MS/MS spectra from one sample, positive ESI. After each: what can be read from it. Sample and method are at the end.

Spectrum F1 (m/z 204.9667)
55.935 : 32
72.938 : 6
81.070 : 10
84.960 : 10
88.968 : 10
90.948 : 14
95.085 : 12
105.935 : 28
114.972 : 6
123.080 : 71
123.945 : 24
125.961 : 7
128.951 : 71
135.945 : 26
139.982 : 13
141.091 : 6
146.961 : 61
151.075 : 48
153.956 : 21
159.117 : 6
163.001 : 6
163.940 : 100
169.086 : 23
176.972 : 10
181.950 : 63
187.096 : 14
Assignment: Likely inorganic or metal-containing ion. Estimated probability 0.80. Eluted at 80 s.

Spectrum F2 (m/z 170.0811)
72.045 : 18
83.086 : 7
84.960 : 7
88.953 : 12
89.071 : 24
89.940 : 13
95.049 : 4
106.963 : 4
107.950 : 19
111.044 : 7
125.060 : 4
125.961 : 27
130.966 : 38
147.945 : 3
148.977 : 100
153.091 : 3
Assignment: Best ion formula, uncertain: C8H12NO3+. Another ion of the same compound would help confirm this. Some main peaks are unassigned, so the spectrum may be mixed. Eluted at 81 s.

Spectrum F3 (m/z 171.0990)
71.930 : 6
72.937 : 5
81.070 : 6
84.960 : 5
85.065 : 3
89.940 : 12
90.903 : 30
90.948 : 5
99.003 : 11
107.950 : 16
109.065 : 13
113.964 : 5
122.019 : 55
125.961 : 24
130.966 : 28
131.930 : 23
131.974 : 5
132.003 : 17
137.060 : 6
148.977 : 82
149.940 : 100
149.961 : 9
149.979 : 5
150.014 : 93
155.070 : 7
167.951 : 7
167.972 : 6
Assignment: Ion formula C7H16NaO3+; adduct and structure open. Another ion of the same compound would help confirm this. Some main peaks are unassigned, so the spectrum may be mixed. Eluted at 82 s.

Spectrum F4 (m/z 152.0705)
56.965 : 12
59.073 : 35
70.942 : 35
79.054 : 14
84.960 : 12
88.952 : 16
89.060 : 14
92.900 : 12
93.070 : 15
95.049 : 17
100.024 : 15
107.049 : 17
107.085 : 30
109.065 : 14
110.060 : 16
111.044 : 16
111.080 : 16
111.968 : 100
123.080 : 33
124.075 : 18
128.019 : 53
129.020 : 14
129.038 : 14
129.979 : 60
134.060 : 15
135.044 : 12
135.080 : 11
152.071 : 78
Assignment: Ion C8H10NO2+, likely [M+H]+ of C8H9NO2; structure open. Eluted at 83 s.

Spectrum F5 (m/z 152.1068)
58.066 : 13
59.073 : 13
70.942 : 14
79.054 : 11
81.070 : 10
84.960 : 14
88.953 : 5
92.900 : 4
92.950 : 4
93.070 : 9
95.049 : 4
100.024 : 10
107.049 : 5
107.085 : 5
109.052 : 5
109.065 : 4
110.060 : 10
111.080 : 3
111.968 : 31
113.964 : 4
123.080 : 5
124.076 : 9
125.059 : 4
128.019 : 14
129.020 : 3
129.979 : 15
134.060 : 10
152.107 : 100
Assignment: Best ion formula, uncertain: C9H14NO+. This scan alone may not settle the call. Eluted at 84 s.

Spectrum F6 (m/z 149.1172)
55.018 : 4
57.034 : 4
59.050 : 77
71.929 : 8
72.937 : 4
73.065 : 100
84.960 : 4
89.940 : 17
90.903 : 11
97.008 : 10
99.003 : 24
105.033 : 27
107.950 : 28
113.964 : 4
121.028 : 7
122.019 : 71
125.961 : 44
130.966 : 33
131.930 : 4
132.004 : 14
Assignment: Ion C7H17O3+, likely [M+H]+ of C7H16O3; structure open. Eluted at 85 s.

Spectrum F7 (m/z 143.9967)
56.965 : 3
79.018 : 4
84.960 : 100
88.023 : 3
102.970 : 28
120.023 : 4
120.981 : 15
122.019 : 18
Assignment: Likely inorganic or metal-containing ion. Estimated probability 0.80. Eluted at 93 s.

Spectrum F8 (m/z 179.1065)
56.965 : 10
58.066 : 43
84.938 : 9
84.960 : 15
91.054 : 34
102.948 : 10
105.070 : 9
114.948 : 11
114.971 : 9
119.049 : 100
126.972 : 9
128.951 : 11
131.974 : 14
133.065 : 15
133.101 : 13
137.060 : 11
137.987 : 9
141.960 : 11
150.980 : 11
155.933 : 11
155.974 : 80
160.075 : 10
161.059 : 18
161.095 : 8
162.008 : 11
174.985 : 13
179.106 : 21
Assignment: Ion C11H15O2+, likely [M+H]+ of C11H14O2; structure open. Eluted at 93 s.

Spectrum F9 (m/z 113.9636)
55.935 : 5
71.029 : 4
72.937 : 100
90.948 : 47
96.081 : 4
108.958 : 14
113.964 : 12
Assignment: Reads as iron adduct ion (FeC2H4NO+). Estimated probability 0.97. Eluted at 94 s.

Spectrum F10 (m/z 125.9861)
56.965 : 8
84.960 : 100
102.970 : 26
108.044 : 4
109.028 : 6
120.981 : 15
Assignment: Reads as calcium adduct ion (CaC3H4NO2+). Estimated probability 0.65. Eluted at 95 s.

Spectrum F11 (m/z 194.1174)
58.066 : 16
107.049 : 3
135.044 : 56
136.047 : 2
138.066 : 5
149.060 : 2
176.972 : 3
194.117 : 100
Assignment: Tentatively (4-carboxyphenyl)methyl-trimethylazanium, C[N+](C)(C)Cc1ccc(C(=O)O)cc1 or a related isomer (C11H16NO2, [M]+). Estimated probability 0.52. Eluted at 96 s.
Candidates for C11H16NO2 [M]+, with the chance of each: (4-carboxyphenyl)methyl-trimethylazanium, C[N+](C)(C)Cc1ccc(C(=O)O)cc1 (0.34); (3-carboxyphenyl)methyl-trimethylazanium, C[N+](C)(C)Cc1cccc(C(=O)O)c1 (0.06); something else (0.60)
Assigned peaks: 194.117 C11H16NO2+ (precursor); 135.044 C8H7O2+; 107.049 C7H7O+; 58.066 C3H8N+

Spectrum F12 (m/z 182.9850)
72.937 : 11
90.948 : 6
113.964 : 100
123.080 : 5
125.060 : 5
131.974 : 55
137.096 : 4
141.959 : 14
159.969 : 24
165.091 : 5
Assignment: Likely inorganic or metal-containing ion. Estimated probability 0.80. Eluted at 96 s.

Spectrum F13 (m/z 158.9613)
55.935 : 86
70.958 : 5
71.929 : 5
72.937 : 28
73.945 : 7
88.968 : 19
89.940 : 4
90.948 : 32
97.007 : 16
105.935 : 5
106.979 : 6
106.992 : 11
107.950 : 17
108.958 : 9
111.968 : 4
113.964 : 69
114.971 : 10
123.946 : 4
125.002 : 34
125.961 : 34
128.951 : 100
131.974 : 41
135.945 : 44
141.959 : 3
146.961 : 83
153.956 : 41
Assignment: Likely inorganic or metal-containing ion. Estimated probability 0.80. Eluted at 97 s.

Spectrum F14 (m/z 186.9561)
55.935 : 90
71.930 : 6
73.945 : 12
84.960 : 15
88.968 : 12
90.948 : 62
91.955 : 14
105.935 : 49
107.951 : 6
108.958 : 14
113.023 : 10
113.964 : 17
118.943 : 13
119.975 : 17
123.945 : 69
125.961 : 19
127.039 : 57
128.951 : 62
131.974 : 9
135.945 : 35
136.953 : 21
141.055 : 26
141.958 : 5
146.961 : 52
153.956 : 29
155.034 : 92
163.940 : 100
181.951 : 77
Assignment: Likely inorganic or metal-containing ion. Estimated probability 0.80. Eluted at 97 s.

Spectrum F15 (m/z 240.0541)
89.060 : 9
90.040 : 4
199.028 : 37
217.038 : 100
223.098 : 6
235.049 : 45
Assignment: Likely metal adduct ion. Estimated probability 0.58. Eluted at 98 s.

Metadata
Sample origin: Homo sapiens
Acquired on: Q Exactive
Run details: dilution factor: DF10; method: C18 RP-UHPLC Q Exactive positive; material: feces; dose: 1 mg feces
Data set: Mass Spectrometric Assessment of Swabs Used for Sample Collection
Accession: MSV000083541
